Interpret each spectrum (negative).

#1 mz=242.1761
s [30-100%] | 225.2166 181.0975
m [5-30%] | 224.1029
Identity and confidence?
Tentative composition C13H24NO3-. Much of the strong signal is not assigned to this ion. Retention 62.3 min. CE 35.

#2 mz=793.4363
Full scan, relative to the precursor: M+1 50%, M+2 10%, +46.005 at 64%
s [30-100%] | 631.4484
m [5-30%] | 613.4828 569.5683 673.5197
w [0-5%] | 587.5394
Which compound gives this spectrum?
Tentative composition C42H65O14-. Another ion of the same compound would help confirm this. Retention 61.4 min. CE 35.

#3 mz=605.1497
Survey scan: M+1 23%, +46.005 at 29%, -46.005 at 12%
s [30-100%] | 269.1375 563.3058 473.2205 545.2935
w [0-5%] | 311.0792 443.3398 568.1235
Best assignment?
Ion formula C28H29O15-; adduct and structure open. This scan alone may not settle the call. Much of the strong signal is not assigned to this ion. Retention 62.4 min. CE 35.

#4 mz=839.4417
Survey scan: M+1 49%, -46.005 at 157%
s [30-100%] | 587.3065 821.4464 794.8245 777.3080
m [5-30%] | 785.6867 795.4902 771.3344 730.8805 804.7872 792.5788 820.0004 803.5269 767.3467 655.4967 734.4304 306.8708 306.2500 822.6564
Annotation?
Tentative composition C43H67O16-. This scan alone may not settle the call. Much of the strong signal is not assigned to this ion. Retention 61.4 min. CE 35.

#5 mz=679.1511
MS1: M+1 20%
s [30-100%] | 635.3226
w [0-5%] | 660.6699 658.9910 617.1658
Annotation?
Tentative composition C30H31O18-. This scan alone may not settle the call. Much of the strong signal is not assigned to this ion. Retention 62.7 min. CE 35.

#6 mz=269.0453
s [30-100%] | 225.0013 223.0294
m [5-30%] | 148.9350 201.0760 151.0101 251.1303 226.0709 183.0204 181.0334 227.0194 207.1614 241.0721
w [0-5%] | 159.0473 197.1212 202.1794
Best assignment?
Ion formula C15H9O5-; adduct and structure open. This scan alone may not settle the call. Much of the strong signal is not assigned to this ion. Retention 62.8 min. CE 35.

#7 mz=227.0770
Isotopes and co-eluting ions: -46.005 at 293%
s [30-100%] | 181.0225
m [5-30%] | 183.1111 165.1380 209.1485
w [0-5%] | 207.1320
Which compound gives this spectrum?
Tentative composition C7H15O8-. Another ion of the same compound would help confirm this. Much of the strong signal is not assigned to this ion. Retention 62.3 min. CE 35.

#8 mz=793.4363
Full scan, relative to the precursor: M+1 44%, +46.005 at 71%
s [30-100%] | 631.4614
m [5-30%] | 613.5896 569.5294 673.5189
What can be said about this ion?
Tentative composition C42H65O14-. Another ion of the same compound would help confirm this. Retention 61.4 min. CE 35.

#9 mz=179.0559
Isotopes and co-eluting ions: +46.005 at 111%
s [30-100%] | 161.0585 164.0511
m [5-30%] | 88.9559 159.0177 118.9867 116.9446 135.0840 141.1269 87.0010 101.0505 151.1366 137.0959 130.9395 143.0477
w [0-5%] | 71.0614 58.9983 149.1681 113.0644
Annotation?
Tentative composition C6H11O6-. Another ion of the same compound would help confirm this. Much of the strong signal is not assigned to this ion. Retention 62.1 min. CE 35.

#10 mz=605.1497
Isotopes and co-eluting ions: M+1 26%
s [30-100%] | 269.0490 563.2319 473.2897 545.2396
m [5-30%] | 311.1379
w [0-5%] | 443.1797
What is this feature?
Ion formula C28H29O15-; adduct and structure open. This scan alone may not settle the call. Much of the strong signal is not assigned to this ion. Retention 62.6 min. CE 35.

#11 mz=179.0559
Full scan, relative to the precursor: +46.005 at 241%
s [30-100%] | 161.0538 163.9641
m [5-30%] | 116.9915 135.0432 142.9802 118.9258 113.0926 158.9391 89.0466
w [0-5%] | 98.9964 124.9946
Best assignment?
Tentative composition C6H11O6-. Much of the strong signal is not assigned to this ion. Retention 62.2 min. CE 35.

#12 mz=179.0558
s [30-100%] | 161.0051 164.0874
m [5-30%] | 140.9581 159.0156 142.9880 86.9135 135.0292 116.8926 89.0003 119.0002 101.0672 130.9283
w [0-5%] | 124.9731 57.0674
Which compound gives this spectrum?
Tentative composition C6H11O6-. Another ion of the same compound would help confirm this. Much of the strong signal is not assigned to this ion. The spectrum may be mixed. Retention 62.8 min. CE 35.

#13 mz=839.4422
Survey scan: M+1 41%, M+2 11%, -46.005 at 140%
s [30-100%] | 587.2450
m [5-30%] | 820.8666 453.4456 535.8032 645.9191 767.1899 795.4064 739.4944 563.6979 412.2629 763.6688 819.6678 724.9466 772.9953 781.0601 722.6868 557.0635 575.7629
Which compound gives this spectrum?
Tentative composition C43H67O16-. This scan alone may not settle the call. Much of the strong signal is not assigned to this ion. Retention 61.4 min. CE 35.

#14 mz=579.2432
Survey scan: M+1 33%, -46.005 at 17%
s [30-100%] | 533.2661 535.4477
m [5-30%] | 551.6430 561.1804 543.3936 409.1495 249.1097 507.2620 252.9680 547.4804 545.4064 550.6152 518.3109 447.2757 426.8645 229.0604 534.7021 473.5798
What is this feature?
Tentative composition C29H39O12-. This scan alone may not settle the call. Much of the strong signal is not assigned to this ion. Retention 62.1 min. CE 35.

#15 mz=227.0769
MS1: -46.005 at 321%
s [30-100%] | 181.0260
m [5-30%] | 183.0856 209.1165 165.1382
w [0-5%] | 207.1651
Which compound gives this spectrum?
Tentative composition C7H15O8-. Another ion of the same compound would help confirm this. Much of the strong signal is not assigned to this ion. Retention 62.4 min. CE 35.

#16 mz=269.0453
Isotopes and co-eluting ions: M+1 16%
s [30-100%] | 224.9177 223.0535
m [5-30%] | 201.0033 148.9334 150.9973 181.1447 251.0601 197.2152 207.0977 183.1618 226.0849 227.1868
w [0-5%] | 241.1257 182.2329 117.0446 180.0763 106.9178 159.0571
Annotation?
Ion formula C15H9O5-; adduct and structure open. This scan alone may not settle the call. Much of the strong signal is not assigned to this ion. Retention 62.8 min. CE 35.

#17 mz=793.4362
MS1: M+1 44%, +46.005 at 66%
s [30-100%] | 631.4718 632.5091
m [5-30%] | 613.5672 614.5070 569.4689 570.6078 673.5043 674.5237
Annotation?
Tentative composition C42H65O14-. Another ion of the same compound would help confirm this. Much of the strong signal is not assigned to this ion. Retention 61.5 min. CE 35.

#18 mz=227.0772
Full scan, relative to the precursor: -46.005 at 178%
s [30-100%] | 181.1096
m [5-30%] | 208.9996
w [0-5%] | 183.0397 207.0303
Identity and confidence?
Ion formula C7H15O8-; adduct and structure open. Another ion of the same compound would help confirm this. Much of the strong signal is not assigned to this ion. Retention 61.7 min. CE 35.

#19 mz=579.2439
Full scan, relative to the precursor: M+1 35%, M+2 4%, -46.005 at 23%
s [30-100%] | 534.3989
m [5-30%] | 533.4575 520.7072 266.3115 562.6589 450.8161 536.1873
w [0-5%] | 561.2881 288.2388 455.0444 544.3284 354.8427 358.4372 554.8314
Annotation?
Tentative composition C29H39O12-. This scan alone may not settle the call. Much of the strong signal is not assigned to this ion. Retention 61.9 min. CE 35.

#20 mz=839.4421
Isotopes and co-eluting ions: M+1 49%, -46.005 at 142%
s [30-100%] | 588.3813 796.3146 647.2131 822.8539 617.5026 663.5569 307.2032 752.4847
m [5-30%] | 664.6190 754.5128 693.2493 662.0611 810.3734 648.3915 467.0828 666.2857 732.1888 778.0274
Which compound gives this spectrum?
Tentative composition C43H67O16-. This scan alone may not settle the call. Much of the strong signal is not assigned to this ion. Retention 61.5 min. CE 35.

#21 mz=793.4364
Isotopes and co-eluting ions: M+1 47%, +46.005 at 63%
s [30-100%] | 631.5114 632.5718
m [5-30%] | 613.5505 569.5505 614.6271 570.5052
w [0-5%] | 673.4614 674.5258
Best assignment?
Tentative composition C42H65O14-. Another ion of the same compound would help confirm this. Much of the strong signal is not assigned to this ion. Retention 61.5 min. CE 35.

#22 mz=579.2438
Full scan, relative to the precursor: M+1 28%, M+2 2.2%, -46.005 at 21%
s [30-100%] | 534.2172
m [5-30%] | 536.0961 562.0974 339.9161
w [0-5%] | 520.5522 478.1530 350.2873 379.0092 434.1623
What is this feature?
Tentative composition C29H39O12-. This scan alone may not settle the call. Much of the strong signal is not assigned to this ion. Retention 61.9 min. CE 35.

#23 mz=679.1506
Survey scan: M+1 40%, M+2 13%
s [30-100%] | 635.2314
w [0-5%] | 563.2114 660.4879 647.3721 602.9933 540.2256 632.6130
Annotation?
Tentative composition C30H31O18-. This scan alone may not settle the call. Much of the strong signal is not assigned to this ion. Retention 62.7 min. CE 35.

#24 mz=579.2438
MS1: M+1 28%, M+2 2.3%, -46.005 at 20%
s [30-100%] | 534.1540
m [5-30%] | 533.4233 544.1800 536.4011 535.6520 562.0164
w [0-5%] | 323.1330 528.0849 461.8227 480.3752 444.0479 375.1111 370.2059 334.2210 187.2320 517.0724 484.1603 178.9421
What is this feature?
Tentative composition C29H39O12-. This scan alone may not settle the call. Much of the strong signal is not assigned to this ion. Retention 62.0 min. CE 35.

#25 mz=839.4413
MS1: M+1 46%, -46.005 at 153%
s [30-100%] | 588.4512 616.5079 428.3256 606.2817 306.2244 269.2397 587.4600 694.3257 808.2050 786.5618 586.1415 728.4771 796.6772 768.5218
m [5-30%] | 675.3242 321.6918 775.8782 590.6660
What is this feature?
Tentative composition C43H67O16-. This scan alone may not settle the call. Much of the strong signal is not assigned to this ion. Retention 61.5 min. CE 35.

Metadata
Listed for the study as a whole: Petroselinum crispum, blank sample
Acquired on: LTQ-FT (Thermo Fisher Scientific)
This injection: tissue: shoot; treatment: cultivation shelf grown; organism: Petroselinum crispum; cultivar: Paramount
Title: LC-MS analysis of parsley
